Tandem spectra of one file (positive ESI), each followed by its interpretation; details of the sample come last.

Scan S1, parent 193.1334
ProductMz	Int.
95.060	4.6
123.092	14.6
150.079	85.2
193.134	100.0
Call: Likely formula C11H16N2O ([M+H]+, ion C11H17N2O+). tR 287 s.
Peak assignments: 193.134 = C11H17N2O+ precursor; 123.092 = C7H11N2+ (C4H6O lost); 95.060 = C5H7N2+ (C6H10O lost)
Candidates for C11H16N2O [M+H]+, with the chance of each: Le-pyrrolopyrazine B, CC(C)Cc1ncc2n(c1=O)CCC2: 22%; Le-pyrrolopyrazine C, CCC(C)c1ncc2n(c1=O)CCC2: 8%; something else: 70%

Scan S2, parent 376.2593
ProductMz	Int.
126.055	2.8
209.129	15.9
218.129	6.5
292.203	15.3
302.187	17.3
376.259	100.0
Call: [M+H]+ of C21H33N3O3; best candidate, uncertain: CC(C)(C)C(=O)Nc1cc(NC(=O)C(C)(C)C)cc(NC(=O)C(C)(C)C)c1. tR 567 s.
Peak assignments: 376.259 = C21H34N3O3+ precursor; 302.187 = C17H24N3O2+ (C4H10O lost); 218.129 = C12H16N3O+ (C9H18O2 lost); 209.129 = C11H17N2O2+ (C10H17NO lost); 126.055 = C6H8NO2+
Candidates for C21H33N3O3 [M+H]+, with the chance of each: CC(C)(C)C(=O)Nc1cc(NC(=O)C(C)(C)C)cc(NC(=O)C(C)(C)C)c1: 68%; N-[3,5-bis(2-methylbutanoylamino)phenyl]-2-methylbutanamide, CCC(C)C(=O)Nc1cc(NC(=O)C(C)CC)cc(NC(=O)C(C)CC)c1: 6%; N-[3,5-bis(3-methylbutanoylamino)phenyl]-3-methylbutanamide, CC(C)CC(=O)Nc1cc(NC(=O)CC(C)C)cc(NC(=O)CC(C)C)c1: 3%; something else: 23%

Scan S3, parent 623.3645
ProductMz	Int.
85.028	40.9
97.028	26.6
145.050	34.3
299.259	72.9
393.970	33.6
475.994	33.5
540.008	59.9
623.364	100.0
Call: Best ion formula, uncertain: C30H55O13+. tR 633 s.
Peak assignments: 623.364 = C30H55O13+ precursor; 299.259 = C18H35O3+; 145.050 = C6H9O4+; 97.028 = C5H5O2+; 85.028 = C4H5O2+

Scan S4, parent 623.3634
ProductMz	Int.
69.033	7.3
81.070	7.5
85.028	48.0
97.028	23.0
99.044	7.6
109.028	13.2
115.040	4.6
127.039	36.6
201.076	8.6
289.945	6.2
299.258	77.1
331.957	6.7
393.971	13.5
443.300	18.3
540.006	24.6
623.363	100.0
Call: Best ion formula, uncertain: C30H55O13+. tR 636 s.
Peak assignments: 623.363 = C30H55O13+ precursor; 443.300 = C24H43O7+ (C6H12O6 lost); 299.258 = C18H35O3+; 201.076 = C9H13O5+; 127.039 = C6H7O3+; 115.040 = C5H7O3+; 109.028 = C6H5O2+; 99.044 = C5H7O2+; 97.028 = C5H5O2+; 85.028 = C4H5O2+; 81.070 = C6H9+; 69.033 = C4H5O+

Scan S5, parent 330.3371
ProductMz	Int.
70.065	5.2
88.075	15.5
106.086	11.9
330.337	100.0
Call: The ion is C20H44NO2+. tR 725 s.
Peak assignments: 330.337 = C20H44NO2+ precursor; 106.086 = C4H12NO2+; 88.075 = C4H10NO+; 70.065 = C4H8N+
Candidates for C20H40O2 [M+NH4]+, with the chance of each: eicosanoate, CCCCCCCCCCCCCCCCCCCC(=O)O: 30%; Methyl nonadecanoate, CCCCCCCCCCCCCCCCCCC(=O)OC: 6%; something else: 64%

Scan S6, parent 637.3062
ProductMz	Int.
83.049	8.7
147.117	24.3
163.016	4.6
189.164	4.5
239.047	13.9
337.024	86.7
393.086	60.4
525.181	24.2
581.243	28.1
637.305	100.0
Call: Best ion formula, uncertain: C33H51O8P2+. tR 947 s.
Peak assignments: 637.305 = C33H51O8P2+ precursor; 581.243 = C29H43O8P2+ (C4H8 lost); 525.181 = C25H35O8P2+ (C8H16 lost); 393.086 = C15H23O8P2+; 189.164 = C14H21+; 163.016 = C5H8O4P+; 147.117 = C11H15+; 83.049 = C5H7O+

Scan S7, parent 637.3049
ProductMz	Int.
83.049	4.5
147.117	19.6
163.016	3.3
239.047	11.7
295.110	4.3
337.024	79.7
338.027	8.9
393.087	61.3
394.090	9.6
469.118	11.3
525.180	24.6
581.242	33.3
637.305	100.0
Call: Best ion formula, uncertain: C33H51O8P2+. Likely class: Organic phosphoric acids and derivatives. tR 949 s.
Peak assignments: 637.305 = C33H51O8P2+ precursor; 581.242 = C29H43O8P2+ (C4H8 lost); 525.180 = C25H35O8P2+ (C8H16 lost); 469.118 = C21H27O8P2+ (C12H24 lost); 393.087 = C15H23O8P2+; 163.016 = C5H8O4P+; 147.117 = C11H15+; 83.049 = C5H7O+

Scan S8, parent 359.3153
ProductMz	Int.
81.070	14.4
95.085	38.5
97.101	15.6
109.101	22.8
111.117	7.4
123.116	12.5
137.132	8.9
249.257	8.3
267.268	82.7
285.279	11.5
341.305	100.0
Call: Likely the lipid MG 18:0 (C21H42O4, [M+H]+). tR 977 s.
Peak assignments: 341.305 = C21H41O3+ (H2O lost); 285.279 = C18H37O2+ (C3H6O2 lost); 267.268 = C18H35O+ (C3H8O3 lost); 249.257 = C18H33+ (C3H10O4 lost); 137.132 = C10H17+; 123.116 = C9H15+; 111.117 = C8H15+; 109.101 = C8H13+; 97.101 = C7H13+; 95.085 = C7H11+; 81.070 = C6H9+

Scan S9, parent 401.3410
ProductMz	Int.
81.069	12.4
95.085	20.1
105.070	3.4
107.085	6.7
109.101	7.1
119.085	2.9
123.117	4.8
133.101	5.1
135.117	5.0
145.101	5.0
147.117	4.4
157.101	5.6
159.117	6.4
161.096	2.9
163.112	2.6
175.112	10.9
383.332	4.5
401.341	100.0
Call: [M+H]+ of C27H44O2; best candidate, uncertain: 7-Oxocholesterol, CC(C)CCCC(C)C1CCC2C3C(=O)C=C4CC(O)CCC4(C)C3CCC12C. Likely class: Steroids and steroid derivatives. tR 1021 s.
Peak assignments: 401.341 = C27H45O2+ precursor; 383.332 = C27H43O+ (H2O lost); 175.112 = C12H15O+; 163.112 = C11H15O+; 161.096 = C11H13O+; 159.117 = C12H15+; 157.101 = C12H13+; 147.117 = C11H15+; 145.101 = C11H13+; 135.117 = C10H15+; 133.101 = C10H13+; 123.117 = C9H15+; 119.085 = C9H11+; 109.101 = C8H13+; 107.085 = C8H11+; 105.070 = C8H9+; 95.085 = C7H11+; 81.069 = C6H9+
Candidates for C27H44O2 [M+H]+, with the chance of each: 7-Oxocholesterol, CC(C)CCCC(C)C1CCC2C3C(=O)C=C4CC(O)CCC4(C)C3CCC12C: 60%; something else: 40%

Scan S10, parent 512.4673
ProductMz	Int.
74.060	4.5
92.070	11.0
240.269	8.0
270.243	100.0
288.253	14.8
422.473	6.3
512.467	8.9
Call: Best ion formula, uncertain: C31H62NO4+. tR 1177 s.
Peak assignments: 512.467 = C31H62NO4+ precursor; 422.473 = C29H60N+ (C2H2O4 lost); 288.253 = C16H34NO3+; 270.243 = C16H32NO2+; 240.269 = C16H34N+; 92.070 = C3H10NO2+; 74.060 = C3H8NO+

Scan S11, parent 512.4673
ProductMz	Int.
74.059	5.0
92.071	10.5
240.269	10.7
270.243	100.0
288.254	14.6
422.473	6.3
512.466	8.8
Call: Best ion formula, uncertain: C31H62NO4+. tR 1180 s.
Peak assignments: 512.466 = C31H62NO4+ precursor; 422.473 = C29H60N+ (C2H2O4 lost); 288.254 = C16H34NO3+; 270.243 = C16H32NO2+; 240.269 = C16H34N+; 92.071 = C3H10NO2+; 74.059 = C3H8NO+

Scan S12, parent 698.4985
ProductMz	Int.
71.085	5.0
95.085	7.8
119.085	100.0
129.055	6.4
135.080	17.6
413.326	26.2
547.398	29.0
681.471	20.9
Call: Best ion formula, uncertain: C42H68NO7+. tR 1202 s.
Peak assignments: 681.471 = C42H65O7+ (NH3 lost); 547.398 = C33H55O6+ (C9H13NO lost); 413.326 = C24H45O5+; 135.080 = C9H11O+; 129.055 = C6H9O3+; 119.085 = C9H11+; 95.085 = C7H11+; 71.085 = C5H11+
Candidates for C42H64O7 [M+NH4]+, with the chance of each: CCCCCCCCCCCCCCCCCC(=O)OCC(O)C1OC(c2ccc(C)c(C)c2)OC2COC(c3ccc(C)c(C)c3)OC21: 33%; something else: 67%

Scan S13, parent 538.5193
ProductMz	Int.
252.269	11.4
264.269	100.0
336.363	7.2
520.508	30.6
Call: Likely the lipid Cer 34:1;O2 (C34H67NO3, [M+H]+). tR 1293 s.
Peak assignments: 520.508 = C34H66NO2+ (H2O lost); 336.363 = C23H46N+; 264.269 = C18H34N+; 252.269 = C17H34N+

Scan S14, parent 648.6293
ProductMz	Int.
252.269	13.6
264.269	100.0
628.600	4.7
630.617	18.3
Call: Likely the lipid Cer 42:2;O2 (C42H81NO3, [M+H]+). tR 1332 s.
Peak assignments: 630.617 = C42H80NO2+ (H2O lost); 264.269 = C18H34N+; 252.269 = C17H34N+

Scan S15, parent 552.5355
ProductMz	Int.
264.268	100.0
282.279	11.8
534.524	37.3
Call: Likely the lipid Cer 35:1;O2 (C35H69NO3, [M+H]+). tR 1337 s.
Peak assignments: 534.524 = C35H68NO2+ (H2O lost); 282.279 = C18H36NO+; 264.268 = C18H34N+

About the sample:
Instrument: impact II
Sample metadata: time: 24 h; run type: medium control; treatment: vehicle (DMSO); extract: ethyl acetate liquid-liquid; medium: SCFM2
Data set: Burkholderia trimethoprim SCFM2vsLB
Accession: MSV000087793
